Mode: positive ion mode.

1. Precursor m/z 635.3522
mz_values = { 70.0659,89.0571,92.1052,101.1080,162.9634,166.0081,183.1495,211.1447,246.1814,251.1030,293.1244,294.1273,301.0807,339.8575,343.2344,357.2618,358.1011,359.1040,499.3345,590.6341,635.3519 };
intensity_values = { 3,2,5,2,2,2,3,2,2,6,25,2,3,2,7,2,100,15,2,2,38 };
annotation = ["","","","","","","","","","C12H15N2O4+","","","","","C16H31N4O4+","","C12H16N5O8+","","","","precursor"]
Result: C29H47N8O8+; most likely C29H46N8O8 as [M+H]+. No structure assigned. Likely class: Carboxylic acids and derivatives. This scan alone may not settle the call. Confidence 0.86. Observed at 9.4 min.

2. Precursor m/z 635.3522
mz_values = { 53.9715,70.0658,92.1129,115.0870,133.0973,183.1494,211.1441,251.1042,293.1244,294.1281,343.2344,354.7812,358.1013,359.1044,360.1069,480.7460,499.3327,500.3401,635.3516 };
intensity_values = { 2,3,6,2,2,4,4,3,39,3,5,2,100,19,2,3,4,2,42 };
annotation = ["","","","","","","C11H19N2O2+","","","","C16H31N4O4+","","C12H16N5O8+","","","","","","precursor"]
Result: C29H47N8O8+; most likely C29H46N8O8 as [M+H]+. No structure assigned. Likely class: Carboxylic acids and derivatives. This scan alone may not settle the call. Confidence 0.86. Observed at 9.4 min.

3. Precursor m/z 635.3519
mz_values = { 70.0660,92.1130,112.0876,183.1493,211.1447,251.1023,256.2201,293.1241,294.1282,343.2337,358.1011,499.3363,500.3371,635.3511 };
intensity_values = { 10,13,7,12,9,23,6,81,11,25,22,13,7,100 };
annotation = ["C4H8N+","","C5H10N3+","C10H19N2O+","C11H19N2O2+","C10H13N5O3+•","","C12H21O8+","","C14H29N7O3+•","C12H16N5O8+","C22H43N8O5+","","precursor"]
Result: C29H47N8O8+; most likely C29H46N8O8 as [M+H]+. No structure assigned. Likely class: Carboxylic acids and derivatives. This scan alone may not settle the call. Confidence 0.83. Observed at 9.5 min.

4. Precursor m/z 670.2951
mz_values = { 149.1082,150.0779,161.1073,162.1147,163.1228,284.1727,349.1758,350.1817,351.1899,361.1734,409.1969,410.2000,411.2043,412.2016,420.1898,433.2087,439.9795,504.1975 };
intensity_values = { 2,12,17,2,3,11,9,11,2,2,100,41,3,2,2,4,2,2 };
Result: Low-mass fragments fit 161.1073 C10H13N2+, 150.0779 C6H8N5+. Observed at 9.5 min.

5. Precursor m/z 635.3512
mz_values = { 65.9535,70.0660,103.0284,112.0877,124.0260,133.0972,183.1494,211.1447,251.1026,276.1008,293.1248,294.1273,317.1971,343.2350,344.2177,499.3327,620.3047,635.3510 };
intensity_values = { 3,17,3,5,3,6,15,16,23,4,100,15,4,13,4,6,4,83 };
annotation = ["","C4H8N+","","C5H10N3+","","C5H13N2O2+","C10H19N2O+","C11H19N2O2+","","","","","","C16H31N4O4+","","","","precursor"]
Result: C29H47N8O8+; most likely C29H46N8O8 as [M+H]+. No structure assigned. Likely class: Carboxylic acids and derivatives. This scan alone may not settle the call. Confidence 0.84. Observed at 9.6 min.

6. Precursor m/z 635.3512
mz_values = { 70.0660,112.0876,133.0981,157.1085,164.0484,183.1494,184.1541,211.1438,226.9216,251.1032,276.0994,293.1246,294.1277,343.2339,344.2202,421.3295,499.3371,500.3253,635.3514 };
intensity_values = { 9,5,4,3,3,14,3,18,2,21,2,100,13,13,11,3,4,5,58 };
annotation = ["C4H8N+","C5H10N3+","","","","C10H19N2O+","","C9H17N5O+•","","C12H15N2O4+","","","","","","","C22H43N8O5+","","precursor"]
Result: C29H47N8O8+; most likely C29H46N8O8 as [M+H]+. No structure assigned. This scan alone may not settle the call. Confidence 0.83. Observed at 9.6 min.

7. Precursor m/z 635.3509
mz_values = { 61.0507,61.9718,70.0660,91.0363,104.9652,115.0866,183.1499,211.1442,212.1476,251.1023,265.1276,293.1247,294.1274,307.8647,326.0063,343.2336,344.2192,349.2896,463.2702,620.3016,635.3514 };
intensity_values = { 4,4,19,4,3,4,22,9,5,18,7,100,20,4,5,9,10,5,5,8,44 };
annotation = ["","","C4H8N+","","","C5H11N2O+","C10H19N2O+","C11H19N2O2+","","C10H13N5O3+•","","","","","","","","","","","precursor"]
Result: C29H47N8O8+; most likely C29H46N8O8 as [M+H]+. No structure assigned. Likely class: Carboxylic acids and derivatives. This scan alone may not settle the call. Confidence 0.90. Observed at 9.6 min.

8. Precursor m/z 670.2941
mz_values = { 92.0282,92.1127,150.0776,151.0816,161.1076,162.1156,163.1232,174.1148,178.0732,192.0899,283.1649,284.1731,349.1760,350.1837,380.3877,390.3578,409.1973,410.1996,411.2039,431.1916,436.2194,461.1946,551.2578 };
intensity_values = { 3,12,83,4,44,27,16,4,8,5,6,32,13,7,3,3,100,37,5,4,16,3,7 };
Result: Low-mass fragments fit 163.1232 C10H15N2+, 161.1076 C10H13N2+. Observed at 9.6 min.

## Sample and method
Source: Theonella swinhoei
Acquired on: Q Exactive
Preparation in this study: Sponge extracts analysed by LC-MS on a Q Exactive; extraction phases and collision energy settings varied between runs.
Title: Theonella swinhoei (white chemotype)
MassIVE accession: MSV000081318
